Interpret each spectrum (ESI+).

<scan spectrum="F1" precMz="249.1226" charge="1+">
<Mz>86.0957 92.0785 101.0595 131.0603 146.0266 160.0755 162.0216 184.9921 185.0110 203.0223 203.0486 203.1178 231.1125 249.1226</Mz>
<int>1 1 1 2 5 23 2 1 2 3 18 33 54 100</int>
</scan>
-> Neutral losses: H2O to 231.1125, CH2O2 to 203.1178. Ion C13H17N2O3+, likely [M+H]+ of C13H16N2O3; structure open. Confidence 0.88. RT = 485 s

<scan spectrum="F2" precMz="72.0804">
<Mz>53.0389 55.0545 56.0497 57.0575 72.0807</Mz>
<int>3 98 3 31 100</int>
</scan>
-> Neutral losses: NH3 to 55.0545. The ion is C4H10N+. Confidence 1.00. RT = 487 s

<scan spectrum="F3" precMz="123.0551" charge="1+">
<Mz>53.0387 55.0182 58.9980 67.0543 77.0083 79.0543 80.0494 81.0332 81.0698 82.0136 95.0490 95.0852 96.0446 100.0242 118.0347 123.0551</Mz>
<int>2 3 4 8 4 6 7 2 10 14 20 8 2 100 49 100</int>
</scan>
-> Ion formula probably C6H7N2O+. RT = 487 s

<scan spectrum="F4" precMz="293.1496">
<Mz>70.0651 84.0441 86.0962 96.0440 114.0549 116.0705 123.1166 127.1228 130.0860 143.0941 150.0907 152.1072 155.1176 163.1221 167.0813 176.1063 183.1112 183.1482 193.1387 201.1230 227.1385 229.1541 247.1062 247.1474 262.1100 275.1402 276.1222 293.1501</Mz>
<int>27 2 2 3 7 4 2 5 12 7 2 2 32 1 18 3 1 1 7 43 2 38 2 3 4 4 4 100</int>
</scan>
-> Neutral losses: H2O to 275.1402. Ion formula probably C15H21N2O4+. A better scan would help confirm this. Confidence 0.55. RT = 489 s

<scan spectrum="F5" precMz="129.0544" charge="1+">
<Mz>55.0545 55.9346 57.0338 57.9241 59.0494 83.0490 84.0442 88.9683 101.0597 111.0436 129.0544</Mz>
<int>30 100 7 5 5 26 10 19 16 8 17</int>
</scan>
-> Neutral losses: CO to 101.0597, CH2O2 to 83.0490, C2H2O3 to 55.0545. Ion formula probably C6H9O3+. RT = 483 s

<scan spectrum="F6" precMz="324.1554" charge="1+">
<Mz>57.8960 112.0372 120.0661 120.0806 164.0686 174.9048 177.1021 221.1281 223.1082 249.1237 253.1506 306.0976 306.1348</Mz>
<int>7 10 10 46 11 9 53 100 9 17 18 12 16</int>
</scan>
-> Neutral losses: C2H5NO2 to 249.1237. Tentatively Phe-Ser-Ala, CC(NC(=O)C(CO)NC(=O)C(N)Cc1ccccc1)C(=O)O or a related isomer (C15H21N3O5, [M+H]+). A better scan would help confirm this. Confidence 0.51. RT = 484 s.
Chance of each structure for C15H21N3O5 [M+H]+: 0.51 Phe-Ser-Ala, CC(NC(=O)C(CO)NC(=O)C(N)Cc1ccccc1)C(=O)O; 0.49 other

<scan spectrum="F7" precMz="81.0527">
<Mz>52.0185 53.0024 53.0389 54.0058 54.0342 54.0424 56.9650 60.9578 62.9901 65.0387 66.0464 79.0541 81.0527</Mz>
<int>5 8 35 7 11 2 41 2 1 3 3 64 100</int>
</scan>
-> Formula: undetermined. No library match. RT = 481 s

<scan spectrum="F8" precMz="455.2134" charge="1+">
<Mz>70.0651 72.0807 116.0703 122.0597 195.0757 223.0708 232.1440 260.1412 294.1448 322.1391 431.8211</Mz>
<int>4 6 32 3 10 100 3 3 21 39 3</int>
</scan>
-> Low-mass fragments fit 116.0703 C5H10NO2+, 72.0807 C4H10N+. Candidate ion formulas, none certain: C20H31N4O8+ (96% of fragment height). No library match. RT = 485 s

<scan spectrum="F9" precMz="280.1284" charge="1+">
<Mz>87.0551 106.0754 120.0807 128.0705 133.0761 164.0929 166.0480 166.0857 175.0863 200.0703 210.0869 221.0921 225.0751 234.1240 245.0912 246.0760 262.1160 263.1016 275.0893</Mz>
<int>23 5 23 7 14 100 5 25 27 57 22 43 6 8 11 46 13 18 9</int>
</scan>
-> Neutral losses: NH3 to 263.1016, H2O + NH3 to 245.0912. Low-mass fragments fit 164.0929 C7H10N5+, 120.0807 C8H10N+, 87.0551 C3H7N2O+. Commonly read as 120.0807 (phenylalanine immonium), though other structures fit. Formula: undetermined. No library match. RT = 485 s

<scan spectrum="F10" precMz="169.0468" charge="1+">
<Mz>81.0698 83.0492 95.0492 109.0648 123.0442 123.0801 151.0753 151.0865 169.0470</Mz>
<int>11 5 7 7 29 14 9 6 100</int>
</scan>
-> Ion formula probably C6H10NaO4+. Another ion of the same compound would help confirm this. RT = 483 s

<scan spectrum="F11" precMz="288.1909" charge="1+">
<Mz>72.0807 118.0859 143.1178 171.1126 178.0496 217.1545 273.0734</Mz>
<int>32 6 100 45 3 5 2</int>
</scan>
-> Main product ions: 217.1545 C10H21N2O3+, 171.1126 C8H15N2O2+, 143.1178 C7H15N2O+, 118.0859 C5H12NO2+, 72.0807 C4H10N+. [M+H]+ of C13H25N3O4; probably Ala-Val-Val, CC(N)C(=O)NC(C(=O)NC(C(=O)O)C(C)C)C(C)C or a near isomer. Class: Polypeptides. Confidence 0.70. RT = 485 s.
Chance of each structure for C13H25N3O4 [M+H]+: 0.70 Ala-Val-Val, CC(N)C(=O)NC(C(=O)NC(C(=O)O)C(C)C)C(C)C; 0.30 other

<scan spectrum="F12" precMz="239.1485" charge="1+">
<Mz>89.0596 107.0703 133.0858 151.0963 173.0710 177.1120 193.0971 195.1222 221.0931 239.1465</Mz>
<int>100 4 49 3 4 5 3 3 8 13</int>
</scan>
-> Main product ions: 177.1120 C8H17O4+, 133.0858 C6H13O3+, 107.0703 C4H11O3+, 89.0596 C4H9O2+. [M+H]+ of C10H22O6; best candidate, uncertain: pentaethylene glycol, OCCOCCOCCOCCOCCO. Class: Organooxygen compounds. Confidence 0.56. RT = 484 s.
Chance of each structure for C10H22O6 [M+H]+: 0.56 pentaethylene glycol, OCCOCCOCCOCCOCCO; 0.44 other

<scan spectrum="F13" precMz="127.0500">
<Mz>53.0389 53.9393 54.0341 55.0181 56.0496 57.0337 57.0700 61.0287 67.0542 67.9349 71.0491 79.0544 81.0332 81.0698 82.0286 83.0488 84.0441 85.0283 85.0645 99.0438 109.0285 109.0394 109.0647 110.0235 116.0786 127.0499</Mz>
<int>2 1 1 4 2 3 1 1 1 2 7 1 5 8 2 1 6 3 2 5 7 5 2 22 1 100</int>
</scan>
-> Neutral losses: NH3 to 110.0235, H2O to 109.0394, HNCO to 84.0441. Likely Thymine, Cc1cnc(O)nc1O (C5H6N2O2, [M+H]+). Class: Diazines. Confidence 0.87. RT = 489 s.
Chance of each structure for C5H6N2O2 [M+H]+: 0.87 Thymine, Cc1cnc(O)nc1O; 0.13 other

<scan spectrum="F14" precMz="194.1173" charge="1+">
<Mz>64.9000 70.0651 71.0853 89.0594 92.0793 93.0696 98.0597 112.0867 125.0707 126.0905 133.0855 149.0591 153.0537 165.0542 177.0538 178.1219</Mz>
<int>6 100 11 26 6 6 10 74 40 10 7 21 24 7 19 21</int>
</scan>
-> Neutral losses: C2H7N to 149.0591. Ion C11H16NO2+, likely [M+H]+ of C11H15NO2; structure open. Confidence 0.77. RT = 486 s

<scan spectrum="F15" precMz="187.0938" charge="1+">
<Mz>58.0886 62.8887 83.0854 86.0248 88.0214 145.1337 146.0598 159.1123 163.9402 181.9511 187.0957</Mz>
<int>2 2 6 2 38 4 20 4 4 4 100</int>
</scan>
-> Formula: undetermined. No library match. RT = 482 s

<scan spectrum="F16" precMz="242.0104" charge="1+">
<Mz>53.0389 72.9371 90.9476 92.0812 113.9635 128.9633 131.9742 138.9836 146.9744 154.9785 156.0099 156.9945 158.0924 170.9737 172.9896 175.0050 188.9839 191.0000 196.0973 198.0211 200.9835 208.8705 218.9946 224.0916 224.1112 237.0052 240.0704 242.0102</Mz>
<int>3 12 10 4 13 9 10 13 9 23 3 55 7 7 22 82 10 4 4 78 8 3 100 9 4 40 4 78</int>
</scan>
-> Reads as iron adduct ion (FeC8H12NO4+). Confidence 0.91. RT = 484 s

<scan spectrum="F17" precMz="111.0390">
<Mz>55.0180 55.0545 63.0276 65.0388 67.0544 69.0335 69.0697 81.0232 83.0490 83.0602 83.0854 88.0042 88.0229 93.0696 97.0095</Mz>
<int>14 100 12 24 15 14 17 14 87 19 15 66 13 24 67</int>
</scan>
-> Formula: undetermined. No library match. RT = 481 s

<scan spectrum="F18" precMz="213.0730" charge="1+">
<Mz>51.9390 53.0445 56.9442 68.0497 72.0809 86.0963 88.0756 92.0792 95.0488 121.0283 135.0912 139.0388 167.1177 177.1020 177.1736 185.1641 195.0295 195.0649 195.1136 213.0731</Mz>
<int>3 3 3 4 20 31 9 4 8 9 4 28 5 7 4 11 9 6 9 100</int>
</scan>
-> Low-mass fragments fit 139.0388 C7H7O3+, 68.0497 C4H6N+. Formula: undetermined. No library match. RT = 489 s

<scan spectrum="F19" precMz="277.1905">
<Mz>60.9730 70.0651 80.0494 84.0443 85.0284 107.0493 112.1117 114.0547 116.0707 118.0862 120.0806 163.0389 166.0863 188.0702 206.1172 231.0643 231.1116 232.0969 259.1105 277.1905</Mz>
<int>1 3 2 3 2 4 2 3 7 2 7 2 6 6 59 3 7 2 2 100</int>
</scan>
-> Ion C16H25N2O2+, likely [M+H]+ of C16H24N2O2; structure open. Confidence 0.88. RT = 488 s.
Chance of each structure for C16H24N2O2 [M+H]+: 0.18 O=C(CCc1ccc(O)cc1)NCCCN1CCCC1 (in silico); 0.82 other

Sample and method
Organism or sample type: Homo sapiens
Method: LC-MS/MS positive, data-dependent MS2 setting IE2
Treatment: omnivore diet
Material: stool
Extract: lyophilized
Dataset: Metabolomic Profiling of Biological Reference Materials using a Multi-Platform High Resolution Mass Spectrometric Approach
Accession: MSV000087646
